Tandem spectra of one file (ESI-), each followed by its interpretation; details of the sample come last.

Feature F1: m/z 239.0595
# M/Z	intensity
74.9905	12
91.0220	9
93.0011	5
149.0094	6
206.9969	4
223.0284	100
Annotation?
Candidate ion formulas, none certain: C8H15O6S- (score 0.89, explains 77%). The first would be C8H16O6S as [M-H]-. Assuming C8H15O6S-: assigned ions: 223.0284 C7H11O6S-, 149.0094 C4H5O6-, 93.0011 C2H5O2S-, 91.0220 C3H7OS-, 74.9905 C2H3OS-.

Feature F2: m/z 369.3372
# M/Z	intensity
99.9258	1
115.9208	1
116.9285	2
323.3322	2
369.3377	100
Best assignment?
Composition C23H45O3-; not identified further.

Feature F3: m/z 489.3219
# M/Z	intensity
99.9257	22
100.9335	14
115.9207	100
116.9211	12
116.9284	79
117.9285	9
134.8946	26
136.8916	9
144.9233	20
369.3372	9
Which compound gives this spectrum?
Composition C29H45O6-; not identified further. A better scan would help confirm this. Some main peaks are unassigned, so the spectrum may be mixed.
